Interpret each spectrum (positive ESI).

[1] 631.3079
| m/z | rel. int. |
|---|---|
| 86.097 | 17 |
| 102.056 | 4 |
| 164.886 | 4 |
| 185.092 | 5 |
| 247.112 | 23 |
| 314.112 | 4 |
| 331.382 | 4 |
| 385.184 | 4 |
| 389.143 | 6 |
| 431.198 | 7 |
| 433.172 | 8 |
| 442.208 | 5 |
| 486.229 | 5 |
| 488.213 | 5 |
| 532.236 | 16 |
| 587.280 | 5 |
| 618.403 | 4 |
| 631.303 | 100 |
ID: Low-mass fragments fit 102.056 C4H8NO2+, 86.097 C5H12N+. RT = 2.1 min

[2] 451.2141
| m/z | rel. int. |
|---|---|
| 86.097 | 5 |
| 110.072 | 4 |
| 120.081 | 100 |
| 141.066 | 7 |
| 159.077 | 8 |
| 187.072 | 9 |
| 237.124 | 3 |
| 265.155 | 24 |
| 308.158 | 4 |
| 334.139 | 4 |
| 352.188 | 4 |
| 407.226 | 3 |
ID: Low-mass fragments fit 159.077 C6H11N2O3+, 141.066 C6H9N2O2+, 120.081 C8H10N+. RT = 2.1 min

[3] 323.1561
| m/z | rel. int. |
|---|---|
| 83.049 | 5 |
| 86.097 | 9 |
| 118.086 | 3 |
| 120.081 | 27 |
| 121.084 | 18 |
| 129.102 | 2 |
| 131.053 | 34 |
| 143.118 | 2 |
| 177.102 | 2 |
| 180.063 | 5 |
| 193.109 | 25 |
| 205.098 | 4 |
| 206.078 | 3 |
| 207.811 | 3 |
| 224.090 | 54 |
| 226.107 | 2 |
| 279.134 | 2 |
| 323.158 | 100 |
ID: Ion formula probably C14H24N2NaO5+. RT = 2.1 min.
Peaks: 83.049 = C5H7O+; 86.097 = C5H12N+; 118.086 = C5H12NO2+; 120.081 = C8H10N+; 129.102 = C6H13N2O+; 143.118 = C7H15N2O+; 177.102 = C10H13N2O+; 180.063 = C7H11NNaO3+; 193.109 = C11H15NO2+•; 205.098 = C11H13N2O2+; 224.090 = C9H15NNaO4+ (C5H9NO lost); 226.107 = C11H16NO4+ (C3H8NNaO lost); 323.158 = C14H24N2NaO5+ precursor

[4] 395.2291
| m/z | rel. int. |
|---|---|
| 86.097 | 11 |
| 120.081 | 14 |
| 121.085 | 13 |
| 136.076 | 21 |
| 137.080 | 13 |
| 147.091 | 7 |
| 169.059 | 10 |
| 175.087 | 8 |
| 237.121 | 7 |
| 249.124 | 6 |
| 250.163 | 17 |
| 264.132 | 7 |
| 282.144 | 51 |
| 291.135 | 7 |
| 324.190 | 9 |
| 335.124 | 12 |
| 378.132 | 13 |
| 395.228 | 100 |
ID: Low-mass fragments fit 147.091 C9H11N2+, 136.076 C8H10NO+, 120.081 C8H10N+, 86.097 C5H12N+. RT = 2.2 min

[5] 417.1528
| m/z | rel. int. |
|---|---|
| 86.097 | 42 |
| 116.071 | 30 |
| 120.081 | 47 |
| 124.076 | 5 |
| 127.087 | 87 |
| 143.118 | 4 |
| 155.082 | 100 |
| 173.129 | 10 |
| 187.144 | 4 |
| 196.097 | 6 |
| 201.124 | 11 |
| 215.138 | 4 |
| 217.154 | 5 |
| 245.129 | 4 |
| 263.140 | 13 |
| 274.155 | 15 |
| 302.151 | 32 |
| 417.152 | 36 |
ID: Low-mass fragments fit 173.129 C8H17N2O2+, 155.082 C7H11N2O2+, 127.087 C6H11N2O+, 124.076 C7H10NO+, 120.081 C8H10N+, 116.071 C5H10NO2+, 86.097 C5H12N+. Formula candidates: C18H21N6O6+ (score 0.28, explains 97%). RT = 2.2 min

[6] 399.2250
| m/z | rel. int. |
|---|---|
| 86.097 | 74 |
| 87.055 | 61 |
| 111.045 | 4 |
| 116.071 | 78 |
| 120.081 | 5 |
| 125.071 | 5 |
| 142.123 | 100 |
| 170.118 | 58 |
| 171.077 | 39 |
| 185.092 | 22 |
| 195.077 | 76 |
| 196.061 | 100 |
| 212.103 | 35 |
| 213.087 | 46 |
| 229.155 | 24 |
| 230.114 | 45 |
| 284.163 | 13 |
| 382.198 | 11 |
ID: Ion formula probably C18H31N4O6+. This ion alone may not settle the call. RT = 2.2 min.
Peaks: 86.097 = C5H12N+; 87.055 = C3H7N2O+; 111.045 = C6H7O2+; 116.071 = C5H10NO2+; 120.081 = C8H10N+; 125.071 = C6H9N2O+; 142.123 = C8H16NO+; 170.118 = C9H16NO2+; 171.077 = C7H11N2O3+; 185.092 = C8H13N2O3+; 195.077 = C9H11N2O3+; 196.061 = C9H10NO4+; 212.103 = C9H14N3O3+; 213.087 = C9H13N2O4+; 229.155 = C11H21N2O3+; 230.114 = C9H16N3O4+; 382.198 = C18H28N3O6+ (NH3 lost)

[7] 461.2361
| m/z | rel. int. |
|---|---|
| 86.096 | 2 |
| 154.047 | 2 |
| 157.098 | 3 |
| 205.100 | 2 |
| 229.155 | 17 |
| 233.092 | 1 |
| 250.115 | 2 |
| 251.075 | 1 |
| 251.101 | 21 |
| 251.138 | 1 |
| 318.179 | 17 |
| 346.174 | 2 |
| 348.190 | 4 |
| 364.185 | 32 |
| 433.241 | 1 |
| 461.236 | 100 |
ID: C21H34N4NaO6+; most likely C21H34N4O6 as [M+Na]+. No structure assigned. RT = 2.3 min.
Peaks: 86.096 = C5H12N+; 154.047 = C5H9NNaO3+; 229.155 = C11H21N2O3+; 233.092 = C12H13N2O3+; 251.101 = C10H16N2NaO4+; 318.179 = C15H25N3NaO3+; 346.174 = C16H25N3NaO4+; 348.190 = C16H27N3NaO4+; 364.185 = C16H27N3NaO5+ (C5H7NO lost); 433.241 = C20H34N4NaO5+ (CO lost); 461.236 = C21H34N4NaO6+ precursor

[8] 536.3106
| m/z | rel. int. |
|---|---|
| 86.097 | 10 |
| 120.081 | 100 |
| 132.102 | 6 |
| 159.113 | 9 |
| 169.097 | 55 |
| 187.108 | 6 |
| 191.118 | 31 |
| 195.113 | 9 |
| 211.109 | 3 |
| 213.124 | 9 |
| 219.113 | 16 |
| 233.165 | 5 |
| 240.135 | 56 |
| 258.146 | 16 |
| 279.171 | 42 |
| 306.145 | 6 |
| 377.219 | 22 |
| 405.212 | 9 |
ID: Low-mass fragments fit 169.097 C8H13N2O2+, 159.113 C7H15N2O2+, 132.102 C6H14NO2+, 120.081 C8H10N+, 86.097 C5H12N+. RT = 2.3 min

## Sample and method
Sample origin: Mus musculus
Instrument: Q Exactive
Preparation in this study: Fecal extracts analysed by untargeted LC-MS/MS on a Q Exactive.
Study design: Fecal metabolomics of mice on normal chow or high-fat diet, given a bile salt hydrolase (BSH) treatment, an inactive BSH control, or a vehicle. The design tests how BSH activity and diet change the fecal metabolome.
Treatment: BSH inactive (BSH-)
Medium: high-fat diet
Material: feces
Dataset: BSH diet mouse fecal QE
Keywords: bile, bile salt hydrolase, diet, fecal
Repository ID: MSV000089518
